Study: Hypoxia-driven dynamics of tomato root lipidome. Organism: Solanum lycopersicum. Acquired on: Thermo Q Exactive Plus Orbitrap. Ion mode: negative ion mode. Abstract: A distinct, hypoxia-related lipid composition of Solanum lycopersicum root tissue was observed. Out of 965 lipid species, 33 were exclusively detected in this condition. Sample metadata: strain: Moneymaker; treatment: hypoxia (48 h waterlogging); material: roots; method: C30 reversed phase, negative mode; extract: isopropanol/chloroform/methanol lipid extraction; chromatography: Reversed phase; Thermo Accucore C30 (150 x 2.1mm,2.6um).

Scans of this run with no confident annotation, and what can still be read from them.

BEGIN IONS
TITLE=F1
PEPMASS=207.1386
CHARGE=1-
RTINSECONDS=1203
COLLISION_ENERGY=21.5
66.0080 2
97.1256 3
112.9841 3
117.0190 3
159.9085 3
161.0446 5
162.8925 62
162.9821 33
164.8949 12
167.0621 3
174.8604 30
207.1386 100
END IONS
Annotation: Likely inorganic or metal-containing ion. The spectrum may be mixed.

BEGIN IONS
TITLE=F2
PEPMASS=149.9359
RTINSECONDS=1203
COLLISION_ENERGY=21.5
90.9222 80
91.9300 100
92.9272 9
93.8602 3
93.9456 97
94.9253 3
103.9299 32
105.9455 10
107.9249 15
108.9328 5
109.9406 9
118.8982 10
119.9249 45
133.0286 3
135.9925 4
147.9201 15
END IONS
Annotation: Likely inorganic or metal-containing ion.

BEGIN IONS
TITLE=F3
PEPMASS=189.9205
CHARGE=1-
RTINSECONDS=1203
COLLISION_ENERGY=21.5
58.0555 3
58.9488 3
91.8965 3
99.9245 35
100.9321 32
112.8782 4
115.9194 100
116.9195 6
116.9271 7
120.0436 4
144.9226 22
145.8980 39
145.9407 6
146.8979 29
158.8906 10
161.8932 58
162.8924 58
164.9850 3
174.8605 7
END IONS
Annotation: Likely inorganic or metal-containing ion.

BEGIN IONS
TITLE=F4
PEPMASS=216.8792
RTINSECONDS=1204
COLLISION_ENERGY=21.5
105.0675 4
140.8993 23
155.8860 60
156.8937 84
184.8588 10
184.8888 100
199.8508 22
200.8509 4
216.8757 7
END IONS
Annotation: Likely inorganic or metal-containing ion.

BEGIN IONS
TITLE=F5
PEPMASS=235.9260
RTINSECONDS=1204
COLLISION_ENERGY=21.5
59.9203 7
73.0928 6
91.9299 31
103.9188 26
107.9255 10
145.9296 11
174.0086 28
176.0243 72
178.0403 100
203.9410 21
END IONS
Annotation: Likely inorganic or metal-containing ion. A better scan would help confirm this.

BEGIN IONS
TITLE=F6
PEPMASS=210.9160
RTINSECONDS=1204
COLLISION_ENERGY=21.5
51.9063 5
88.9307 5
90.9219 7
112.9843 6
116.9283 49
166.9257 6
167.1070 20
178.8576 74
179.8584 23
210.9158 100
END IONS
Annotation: Likely inorganic or metal-containing ion.

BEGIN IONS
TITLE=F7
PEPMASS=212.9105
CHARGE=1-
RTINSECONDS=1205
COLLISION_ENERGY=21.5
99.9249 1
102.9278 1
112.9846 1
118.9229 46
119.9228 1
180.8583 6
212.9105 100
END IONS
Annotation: Likely inorganic or metal-containing ion.

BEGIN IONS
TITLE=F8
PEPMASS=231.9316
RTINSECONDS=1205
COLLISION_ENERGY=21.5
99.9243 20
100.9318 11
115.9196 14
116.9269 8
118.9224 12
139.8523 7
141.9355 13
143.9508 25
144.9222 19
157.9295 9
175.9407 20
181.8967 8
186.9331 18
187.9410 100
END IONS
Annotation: Likely inorganic or metal-containing ion.

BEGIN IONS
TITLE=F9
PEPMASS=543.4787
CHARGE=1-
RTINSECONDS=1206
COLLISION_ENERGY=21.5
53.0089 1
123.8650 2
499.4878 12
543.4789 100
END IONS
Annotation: Tentative composition C36H63O3-.
Peak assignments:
  543.4789: precursor
  499.4878: C35H63O-

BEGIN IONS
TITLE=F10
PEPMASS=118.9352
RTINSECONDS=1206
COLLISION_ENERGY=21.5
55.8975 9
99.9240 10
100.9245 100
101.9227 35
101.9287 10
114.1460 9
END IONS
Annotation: Likely inorganic or metal-containing ion. The spectrum may be mixed.

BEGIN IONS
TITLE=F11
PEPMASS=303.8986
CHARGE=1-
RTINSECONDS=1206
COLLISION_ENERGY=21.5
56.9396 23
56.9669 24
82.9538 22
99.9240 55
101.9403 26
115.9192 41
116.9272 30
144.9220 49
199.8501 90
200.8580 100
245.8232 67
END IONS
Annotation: Likely inorganic or metal-containing ion.

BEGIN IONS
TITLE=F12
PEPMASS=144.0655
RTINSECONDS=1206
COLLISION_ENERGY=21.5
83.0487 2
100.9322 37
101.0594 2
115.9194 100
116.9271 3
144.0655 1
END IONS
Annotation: Likely inorganic or metal-containing ion.

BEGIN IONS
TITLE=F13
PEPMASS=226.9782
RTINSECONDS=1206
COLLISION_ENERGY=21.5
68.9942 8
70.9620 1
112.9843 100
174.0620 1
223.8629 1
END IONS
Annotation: Likely inorganic or metal-containing ion. A better scan would help confirm this.

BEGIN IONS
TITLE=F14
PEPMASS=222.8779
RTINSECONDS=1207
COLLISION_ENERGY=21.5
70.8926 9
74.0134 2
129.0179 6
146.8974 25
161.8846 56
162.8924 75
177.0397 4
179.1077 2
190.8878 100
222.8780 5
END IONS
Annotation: Likely inorganic or metal-containing ion.

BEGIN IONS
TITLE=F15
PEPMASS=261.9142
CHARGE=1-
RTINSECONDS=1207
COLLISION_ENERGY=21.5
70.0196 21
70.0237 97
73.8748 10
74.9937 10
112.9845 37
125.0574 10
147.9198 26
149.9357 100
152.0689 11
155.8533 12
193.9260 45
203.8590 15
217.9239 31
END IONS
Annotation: Likely inorganic or metal-containing ion.

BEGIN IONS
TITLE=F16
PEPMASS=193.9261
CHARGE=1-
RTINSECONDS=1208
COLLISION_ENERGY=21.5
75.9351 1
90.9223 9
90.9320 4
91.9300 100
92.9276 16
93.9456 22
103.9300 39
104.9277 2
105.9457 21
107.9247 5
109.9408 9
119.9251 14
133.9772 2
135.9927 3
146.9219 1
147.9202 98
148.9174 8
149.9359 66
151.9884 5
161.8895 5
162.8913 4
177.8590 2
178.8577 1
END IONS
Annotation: Likely inorganic or metal-containing ion.
